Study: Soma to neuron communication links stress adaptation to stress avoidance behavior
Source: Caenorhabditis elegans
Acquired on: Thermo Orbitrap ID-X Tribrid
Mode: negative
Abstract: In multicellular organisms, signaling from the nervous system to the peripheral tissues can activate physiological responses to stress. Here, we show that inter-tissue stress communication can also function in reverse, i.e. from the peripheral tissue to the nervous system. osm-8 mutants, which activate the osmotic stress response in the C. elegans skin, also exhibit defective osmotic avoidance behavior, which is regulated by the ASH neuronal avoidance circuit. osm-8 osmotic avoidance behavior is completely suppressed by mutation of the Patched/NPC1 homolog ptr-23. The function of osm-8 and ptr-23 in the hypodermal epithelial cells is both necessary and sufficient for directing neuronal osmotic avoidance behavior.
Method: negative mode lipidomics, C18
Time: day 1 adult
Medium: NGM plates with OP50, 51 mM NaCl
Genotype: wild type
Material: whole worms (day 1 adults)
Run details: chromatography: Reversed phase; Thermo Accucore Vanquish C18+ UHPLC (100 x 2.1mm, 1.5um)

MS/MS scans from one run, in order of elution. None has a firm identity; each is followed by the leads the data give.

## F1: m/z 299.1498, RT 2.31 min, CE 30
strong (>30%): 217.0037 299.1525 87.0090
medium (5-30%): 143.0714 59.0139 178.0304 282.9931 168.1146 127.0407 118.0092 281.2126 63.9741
Ion formula C15H23O6-; adduct and structure open. Another ion of the same compound would help confirm this. The spectrum may be mixed.

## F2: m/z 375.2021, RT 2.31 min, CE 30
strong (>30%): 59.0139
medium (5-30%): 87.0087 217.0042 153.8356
Ion formula probably C18H31O8-. Confidence 0.85. The spectrum may be mixed.
Peak formulas, by exact mass: 59.0139 = C2H3O2-; 87.0087 = C3H3O3-

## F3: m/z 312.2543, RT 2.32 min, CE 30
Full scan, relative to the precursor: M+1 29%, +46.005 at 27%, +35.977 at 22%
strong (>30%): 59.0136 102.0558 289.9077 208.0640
Ion formula probably C18H34NO3-. Confidence 0.72.
Peak formulas, by exact mass: 59.0136 = C2H3O2-; 102.0558 = C4H8NO2-
Possible structures for C18H35NO3 [M-H]- (probability): 0.17 GABA-C14:0, CCCCCCCCCCCCCC(=O)NCCCC(=O)O; 0.83 other

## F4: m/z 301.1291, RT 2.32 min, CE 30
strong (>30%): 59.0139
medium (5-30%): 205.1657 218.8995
Ion formula probably C14H21O7-. Confidence 0.72. The spectrum may be mixed.
Peak formulas, by exact mass: 59.0139 = C2H3O2-

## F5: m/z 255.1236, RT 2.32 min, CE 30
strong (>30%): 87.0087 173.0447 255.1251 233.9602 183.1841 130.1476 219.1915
Ion formula C13H19O5-; adduct and structure open. A better scan would help confirm this. The spectrum may be mixed.

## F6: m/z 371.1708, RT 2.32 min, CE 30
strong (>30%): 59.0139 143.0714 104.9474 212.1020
Ion formula probably C18H27O8-. A better scan would help confirm this. Confidence 0.89. The spectrum may be mixed.
Peak formulas, by exact mass: 59.0139 = C2H3O2-; 143.0714 = C7H11O3-

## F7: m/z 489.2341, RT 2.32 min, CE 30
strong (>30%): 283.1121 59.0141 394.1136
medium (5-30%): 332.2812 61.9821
Ion formula probably C23H37O11-. A better scan would help confirm this. Some main peaks are unassigned, so the spectrum may be mixed. The spectrum may be mixed.

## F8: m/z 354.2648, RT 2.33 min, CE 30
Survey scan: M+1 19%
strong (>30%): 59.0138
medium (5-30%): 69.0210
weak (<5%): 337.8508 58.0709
Ion formula C20H36NO4-; adduct and structure open. A better scan would help confirm this. Confidence 0.96.
Peak formulas, by exact mass: 59.0138 = C2H3O2-

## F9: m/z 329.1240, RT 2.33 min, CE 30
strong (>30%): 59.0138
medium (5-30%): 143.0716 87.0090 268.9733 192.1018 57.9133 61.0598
Ion formula probably C15H21O8-. A better scan would help confirm this. Confidence 0.83. The spectrum may be mixed.
Peak formulas, by exact mass: 59.0138 = C2H3O2-; 87.0090 = C3H3O3-; 143.0716 = C7H11O3-

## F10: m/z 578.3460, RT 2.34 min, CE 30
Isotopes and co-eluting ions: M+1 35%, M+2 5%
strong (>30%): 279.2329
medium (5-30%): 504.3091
Probably LPC 18:2, C26H50NO7P, as [M+CH3COO]-. Confidence 0.85.
Peak formulas, by exact mass: 279.2329 = C18H31O2-; 504.3091 = C25H47NO7P- (C3H6O2 lost)

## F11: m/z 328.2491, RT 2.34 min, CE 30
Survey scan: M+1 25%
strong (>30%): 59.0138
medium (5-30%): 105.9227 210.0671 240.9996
C18H34NO4-; most likely C18H35NO4 as [M-H]-. No structure assigned. Confidence 0.72.
Peak formulas, by exact mass: 59.0138 = C2H3O2-

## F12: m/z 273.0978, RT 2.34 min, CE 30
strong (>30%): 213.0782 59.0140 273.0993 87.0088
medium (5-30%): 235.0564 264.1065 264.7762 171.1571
Ion formula C12H17O7-; adduct and structure open. A better scan would help confirm this. The spectrum may be mixed.

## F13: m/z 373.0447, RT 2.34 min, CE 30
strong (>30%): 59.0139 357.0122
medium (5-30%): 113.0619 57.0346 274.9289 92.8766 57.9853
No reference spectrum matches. No confident formula. The spectrum may be mixed.

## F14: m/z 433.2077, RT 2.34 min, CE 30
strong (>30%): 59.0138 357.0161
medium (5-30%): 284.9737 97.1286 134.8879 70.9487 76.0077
Ion formula probably C20H33O10-. A better scan would help confirm this. Confidence 0.87. The spectrum may be mixed.
Peak formulas, by exact mass: 59.0138 = C2H3O2-

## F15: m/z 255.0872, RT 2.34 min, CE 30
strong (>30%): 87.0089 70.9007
C12H15O6-; most likely C12H16O6 as [M-H]-. No structure assigned. A better scan would help confirm this. Confidence 0.74. The spectrum may be mixed.
Peak formulas, by exact mass: 87.0089 = C3H3O3-
